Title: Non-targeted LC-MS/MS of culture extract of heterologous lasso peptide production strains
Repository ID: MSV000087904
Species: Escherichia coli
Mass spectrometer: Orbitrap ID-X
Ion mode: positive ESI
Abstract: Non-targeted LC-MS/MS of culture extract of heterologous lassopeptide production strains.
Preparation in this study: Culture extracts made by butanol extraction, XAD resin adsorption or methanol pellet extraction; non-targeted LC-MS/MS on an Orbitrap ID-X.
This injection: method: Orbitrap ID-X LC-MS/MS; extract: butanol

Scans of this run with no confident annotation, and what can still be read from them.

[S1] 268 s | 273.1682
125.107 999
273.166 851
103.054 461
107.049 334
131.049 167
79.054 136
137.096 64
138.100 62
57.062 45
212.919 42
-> Fragments with one fitting formula: 137.096 C9H13O+, 125.107 C7H13N2+, 103.054 C8H7+, 79.054 C6H7+.

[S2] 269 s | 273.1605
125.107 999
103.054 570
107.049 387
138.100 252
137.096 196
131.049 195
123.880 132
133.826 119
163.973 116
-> Formula candidates: C16H21N2O2+ 0.76. If right, neutral C16H20N2O2, [M+H]+. Assuming C16H21N2O2+: fragment formulas: 137.096 C9H13O+, 131.049 C9H7O+, 125.107 C7H13N2+, 107.049 C7H7O+, 103.054 C8H7+.

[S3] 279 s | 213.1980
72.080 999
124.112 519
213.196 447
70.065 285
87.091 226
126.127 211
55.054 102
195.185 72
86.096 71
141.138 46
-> Not annotated.

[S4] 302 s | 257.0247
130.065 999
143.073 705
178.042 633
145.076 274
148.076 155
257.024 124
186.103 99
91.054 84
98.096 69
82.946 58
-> Tentative composition C11H11Cl2N2O+. (p = 0.84).
Fragment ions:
- 257.024 C11H11Cl2N2O+ precursor
- 178.042 C10H9ClN+ loss of CH2ClNO
- 148.076 C9H10NO+ loss of C2HCl2N
- 145.076 C9H9N2+ loss of C2H2Cl2O
- 143.073 C10H9N+•
- 130.065 C9H8N+ loss of C2H3Cl2NO
- 91.054 C7H7+ loss of C4H4Cl2N2O
- 82.946 CHCl2+ loss of C10H10N2O

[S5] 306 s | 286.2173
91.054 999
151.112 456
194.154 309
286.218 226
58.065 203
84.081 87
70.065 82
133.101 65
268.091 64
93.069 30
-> C19H28NO+; most likely C19H28NO as [M]+. No structure assigned. (p = 0.72).
Fragment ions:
- 286.218 C19H28NO+ precursor
- 194.154 C12H20NO+ loss of C7H8
- 151.112 C10H15O+ loss of C9H13N
- 133.101 C10H13+ loss of C9H15NO
- 91.054 C7H7+ loss of C12H21NO
- 84.081 C5H10N+
- 70.065 C4H8N+
- 58.065 C3H8N+

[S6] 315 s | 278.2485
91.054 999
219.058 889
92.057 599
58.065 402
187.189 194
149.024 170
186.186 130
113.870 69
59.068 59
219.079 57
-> C18H32NO+; most likely C18H32NO as [M]+. No structure assigned. Much of the strong signal is not assigned to this ion.

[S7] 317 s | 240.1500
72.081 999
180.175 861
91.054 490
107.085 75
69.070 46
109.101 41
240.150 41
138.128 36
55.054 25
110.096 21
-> Tentative composition C15H18N3+. (p = 0.81).
Fragment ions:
- 240.150 C15H18N3+ precursor
- 109.101 C8H13+ loss of C7H5N3
- 107.085 C8H11+ loss of C7H7N3
- 91.054 C7H7+ loss of C8H11N3
- 72.081 C4H10N+ loss of C11H8N2
- 69.070 C5H9+ loss of C10H9N3

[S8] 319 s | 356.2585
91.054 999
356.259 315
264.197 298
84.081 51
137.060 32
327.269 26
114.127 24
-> Tentative composition C23H34NO2+. Likely class: Benzene and substituted derivatives. (p = 0.77).
Possible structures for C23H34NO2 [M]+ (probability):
- CC(C)(C)c1ccc(OCCOCC[N+](C)(C)Cc2ccccc2)cc1: 19%
- other: 81%
Fragment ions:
- 356.259 C23H34NO2+ precursor
- 91.054 C7H7+
- 84.081 C5H10N+

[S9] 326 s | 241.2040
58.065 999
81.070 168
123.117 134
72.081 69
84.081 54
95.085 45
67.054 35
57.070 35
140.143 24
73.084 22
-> Fragments with one fitting formula: 84.081 C5H10N+, 72.081 C4H10N+, 58.065 C3H8N+.

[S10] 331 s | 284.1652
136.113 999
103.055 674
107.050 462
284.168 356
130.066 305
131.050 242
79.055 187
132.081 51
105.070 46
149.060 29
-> Ion formula C18H22NO2+; adduct and structure open. (p = 1.00).
Fragment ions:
- 284.168 C18H22NO2+ precursor
- 132.081 C9H10N+ loss of C9H12O2
- 131.050 C9H7O+ loss of C9H15NO
- 130.066 C9H8N+ loss of C9H14O2
- 107.050 C7H7O+ loss of C11H15NO
- 105.070 C8H9+ loss of C10H13NO2
- 103.055 C8H7+ loss of C10H15NO2
- 79.055 C6H7+

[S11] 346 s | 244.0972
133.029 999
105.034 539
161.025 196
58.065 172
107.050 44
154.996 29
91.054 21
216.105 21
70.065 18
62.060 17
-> Tentative composition C14H14NO3+. Another ion of the same compound would help confirm this.

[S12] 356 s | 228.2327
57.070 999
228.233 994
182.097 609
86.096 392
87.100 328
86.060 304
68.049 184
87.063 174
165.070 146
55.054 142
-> Tentative composition C14H30NO+. (p = 0.87).
Possible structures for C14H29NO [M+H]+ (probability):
- Tetradecanamide, CCCCCCCCCCCCCC(N)=O: 25%
- other: 75%
Fragment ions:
- 228.233 C14H30NO+ precursor
- 86.096 C5H12N+ loss of C9H18O
- 86.060 C4H8NO+ loss of C10H22
- 68.049 C4H6N+ loss of C10H24O
- 57.070 C4H9+ loss of C10H21NO
- 55.054 C4H7+ loss of C10H23NO

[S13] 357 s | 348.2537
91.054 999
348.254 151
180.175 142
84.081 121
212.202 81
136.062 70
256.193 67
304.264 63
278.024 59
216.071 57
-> C21H34NO3+; most likely C21H34NO3 as [M]+. No structure assigned. (p = 0.87).
Fragment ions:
- 348.254 C21H34NO3+ precursor
- 304.264 C20H34NO+ loss of CO2
- 180.175 C12H22N+ loss of C9H12O3
- 91.054 C7H7+
- 84.081 C5H10N+

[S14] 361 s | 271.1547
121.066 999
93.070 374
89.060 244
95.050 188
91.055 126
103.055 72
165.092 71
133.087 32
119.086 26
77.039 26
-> [M+H]+ of C14H22O5, probably 2-[2-[2-(2-phenoxyethoxy)ethoxy]ethoxy]ethanol, OCCOCCOCCOCCOc1ccccc1. Likely class: Phenol ethers. (p = 0.77).
Possible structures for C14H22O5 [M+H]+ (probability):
- 2-[2-[2-(2-phenoxyethoxy)ethoxy]ethoxy]ethanol, OCCOCCOCCOCCOc1ccccc1: 77%
- other: 23%
Fragment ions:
- 121.066 C8H9O+ (*CCOc1ccccc1)
- 103.055 C8H7+ loss of C6H16O5
- 95.050 C6H7O+ (*Oc1ccccc1)
- 93.070 C7H9+ loss of C7H14O5
- 91.055 C7H7+ loss of C7H16O5
- 89.060 C4H9O2+ (*CCOCCO)

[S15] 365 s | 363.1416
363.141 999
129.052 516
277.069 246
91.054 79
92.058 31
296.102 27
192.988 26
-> Formula candidates: C17H24NaO7+ 0.53. If right, neutral C17H24O7, [M+Na]+. Assuming C17H24NaO7+: fragments: 277.069 C12H14NaO6+, 129.052 C4H10NaO3+, 91.054 C7H7+.

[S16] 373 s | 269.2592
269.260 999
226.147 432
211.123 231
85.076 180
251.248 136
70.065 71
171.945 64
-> Tentative composition C16H33N2O+. A better scan would help confirm this.

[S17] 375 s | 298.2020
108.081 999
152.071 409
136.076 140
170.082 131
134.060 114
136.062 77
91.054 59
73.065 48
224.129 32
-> C16H28NO4+; most likely C16H27NO4 as [M+H]+. No structure assigned. (p = 0.73).
Fragment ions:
- 170.082 C8H12NO3+ loss of C8H16O
- 152.071 C8H10NO2+ loss of C8H18O2
- 136.076 C8H10NO+ loss of C8H18O3
- 134.060 C8H8NO+ loss of C8H20O3
- 108.081 C7H10N+ loss of C9H18O4
- 91.054 C7H7+
- 73.065 C4H9O+

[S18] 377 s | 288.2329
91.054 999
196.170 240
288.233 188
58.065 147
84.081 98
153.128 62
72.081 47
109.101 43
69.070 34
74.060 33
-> C19H30NO+; most likely C19H30NO as [M]+. No structure assigned. (p = 0.73).
Fragment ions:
- 288.233 C19H30NO+ precursor
- 196.170 C12H22NO+ loss of C7H8
- 153.128 C10H17O+ loss of C9H13N
- 109.101 C8H13+ loss of C11H17NO
- 91.054 C7H7+ loss of C12H23NO
- 84.081 C5H10N+
- 72.081 C4H10N+
- 58.065 C3H8N+

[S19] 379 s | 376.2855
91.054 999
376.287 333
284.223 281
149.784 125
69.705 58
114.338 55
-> Ion formula C23H38NO3+; adduct and structure open. (p = 1.00).
Fragment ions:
- 376.287 C23H38NO3+ precursor
- 91.054 C7H7+

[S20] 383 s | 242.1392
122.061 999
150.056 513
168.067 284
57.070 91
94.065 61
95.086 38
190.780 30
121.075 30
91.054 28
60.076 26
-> Fragments with one fitting formula: 94.065 C6H8N+, 57.070 C4H9+.

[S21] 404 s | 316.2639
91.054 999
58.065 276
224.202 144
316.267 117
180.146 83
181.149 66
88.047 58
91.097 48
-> C21H34NO+; most likely C21H34NO as [M]+. No structure assigned. Likely class: Benzene and substituted derivatives. (p = 0.85).
Possible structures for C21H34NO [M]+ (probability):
- C=CC(=O)CCCCCCCCC[N+](C)(C)Cc1ccccc1 (in silico): 8%
- C=C(C)C(=O)CCCCCCCC[N+](C)(C)Cc1ccccc1 (in silico): 4%
- C=CCCCCCCCCC(=O)C[N+](C)(C)Cc1ccccc1 (in silico): 3%
- other: 85%
Fragment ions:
- 316.267 C21H34NO+ precursor
- 91.054 C7H7+
- 58.065 C3H8N+

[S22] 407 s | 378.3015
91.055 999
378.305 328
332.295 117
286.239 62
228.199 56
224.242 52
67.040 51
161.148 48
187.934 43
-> Ion formula C23H40NO3+; adduct and structure open. A better scan would help confirm this. (p = 0.90).
Fragment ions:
- 332.295 C22H38NO+ loss of CH2O2
- 91.055 C7H7+

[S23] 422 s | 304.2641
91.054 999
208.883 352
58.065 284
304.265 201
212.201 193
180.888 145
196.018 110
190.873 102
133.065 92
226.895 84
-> Tentative composition C20H34NO+. This spectrum alone may not be enough to confirm it. (p = 0.74).
Possible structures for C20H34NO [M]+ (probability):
- CC(=O)CCCCCCCCC[N+](C)(C)Cc1ccccc1 (in silico): 14%
- other: 86%
Fragment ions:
- 304.265 C20H34NO+ precursor
- 212.201 C13H26NO+ loss of C7H8
- 133.065 C9H9O+ loss of C11H25N
- 91.054 C7H7+
- 58.065 C3H8N+

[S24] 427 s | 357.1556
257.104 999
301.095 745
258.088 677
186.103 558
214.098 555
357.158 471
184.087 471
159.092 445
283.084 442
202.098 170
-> C18H21N4O4+; most likely C18H20N4O4 as [M+H]+. No structure assigned. (p = 0.70).
Possible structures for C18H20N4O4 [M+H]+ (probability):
- CCCCOC(=O)Cn1c2nc(=O)[nH]c(=O)c-2nc2cc(C)c(C)cc21 (in silico): 14%
- other: 86%
Fragment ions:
- 357.158 C18H21N4O4+ precursor
- 283.084 C16H13NO4+•
- 258.088 C15H14O4+•
- 257.104 C15H15NO3+•
- 214.098 C12H12N3O+ loss of C6H9NO3
- 202.098 C11H12N3O+ loss of C7H9NO3
- 186.103 C11H12N3+ loss of C7H9NO4
- 184.087 C11H10N3+ loss of C7H11NO4
- 159.092 C10H11N2+ loss of C8H10N2O4

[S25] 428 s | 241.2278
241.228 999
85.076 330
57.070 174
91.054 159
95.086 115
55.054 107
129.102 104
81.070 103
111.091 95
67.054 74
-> C14H29N2O+; most likely C14H28N2O as [M+H]+. No structure assigned. (p = 0.75).
Fragment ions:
- 241.228 C14H29N2O+ precursor
- 129.102 C6H13N2O+ loss of C8H16
- 111.091 C6H11N2+ loss of C8H18O
- 95.086 C7H11+ loss of C7H18N2O
- 91.054 C7H7+ loss of C7H22N2O
- 85.076 C4H9N2+ loss of C10H20O
- 81.070 C6H9+ loss of C8H20N2O
- 67.054 C5H7+ loss of C9H22N2O
- 57.070 C4H9+ loss of C10H20N2O
- 55.054 C4H7+ loss of C10H22N2O

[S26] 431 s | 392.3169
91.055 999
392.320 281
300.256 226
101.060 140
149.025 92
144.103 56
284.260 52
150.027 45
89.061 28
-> Formula candidates: C24H42NO3+ 0.71. If right, neutral C24H41NO3, [M+H]+. Assuming C24H42NO3+: main product ions: 144.103 C7H14NO2+, 101.060 C5H9O2+, 91.055 C7H7+.

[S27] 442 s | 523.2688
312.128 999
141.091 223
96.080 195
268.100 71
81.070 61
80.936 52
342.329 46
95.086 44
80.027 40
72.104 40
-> Fragments with one fitting formula: 141.091 C8H13O2+, 96.080 C6H10N+, 81.070 C6H9+. Formula candidates: C23H43N2O9S+ 0.14.

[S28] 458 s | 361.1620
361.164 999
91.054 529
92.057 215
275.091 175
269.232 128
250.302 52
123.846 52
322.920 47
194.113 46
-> Fragments with one fitting formula: 91.054 C7H7+. Possible markers: 91.054 (benzyl or tropylium).

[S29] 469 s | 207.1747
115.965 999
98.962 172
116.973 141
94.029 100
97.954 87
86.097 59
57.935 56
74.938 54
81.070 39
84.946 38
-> Tentative composition C14H23O+. Another ion of the same compound would help confirm this. Much of the strong signal is not assigned to this ion.

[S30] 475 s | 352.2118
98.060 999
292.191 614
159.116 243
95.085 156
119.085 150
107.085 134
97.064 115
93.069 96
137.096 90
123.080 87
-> Tentatively CC(=O)OC(C)C=CC(=O)NC1CC(C)C(CC=C(C)C=O)OC1C or a related isomer (C19H29NO5, [M+H]+). (p = 0.50).
Possible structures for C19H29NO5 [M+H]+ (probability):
- CC(=O)OC(C)C=CC(=O)NC1CC(C)C(CC=C(C)C=O)OC1C: 35%
- other: 65%
Fragment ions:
- 292.191 C17H26NO3+ loss of C2H4O2
- 159.116 C12H15+ loss of C7H15NO5
- 137.096 C9H13O+
- 123.080 C8H11O+
- 119.085 C9H11+
- 107.085 C8H11+
- 98.060 C5H8NO+
- 97.064 C6H9O+
- 95.085 C7H11+
- 93.069 C7H9+

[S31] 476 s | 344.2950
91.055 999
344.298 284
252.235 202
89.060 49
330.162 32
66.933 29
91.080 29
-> Tentative composition C23H38NO+. Another ion of the same compound would help confirm this. (p = 0.89).
Fragment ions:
- 344.298 C23H38NO+ precursor
- 91.055 C7H7+

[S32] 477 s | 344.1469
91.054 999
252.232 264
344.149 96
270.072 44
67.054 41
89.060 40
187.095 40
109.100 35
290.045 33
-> C17H23NNaO5+; most likely C17H23NO5 as [M+Na]+. No structure assigned. Another ion of the same compound would help confirm this. (p = 0.79).
Fragment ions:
- 344.149 C17H23NNaO5+ precursor
- 91.054 C7H7+
- 67.054 C5H7+

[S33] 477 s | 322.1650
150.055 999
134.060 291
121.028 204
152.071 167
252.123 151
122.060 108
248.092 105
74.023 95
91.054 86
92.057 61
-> C17H24NO5+; most likely C17H23NO5 as [M+H]+. No structure assigned. (p = 0.84).
Fragment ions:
- 252.123 C13H18NO4+ loss of C4H6O
- 152.071 C8H10NO2+ loss of C9H14O3
- 150.055 C8H8NO2+ loss of C9H16O3
- 134.060 C8H8NO+ loss of C9H16O4
- 122.060 C7H8NO+
- 121.028 C7H5O2+
- 91.054 C7H7+
- 74.023 C2H4NO2+

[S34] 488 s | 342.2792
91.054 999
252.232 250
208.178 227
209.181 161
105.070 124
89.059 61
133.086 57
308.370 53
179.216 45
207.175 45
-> Tentative composition C23H36NO+. (p = 0.73).
Fragment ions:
- 252.232 C16H30NO+ loss of C7H6
- 207.175 C14H23O+ loss of C9H13N
- 105.070 C8H9+
- 91.054 C7H7+
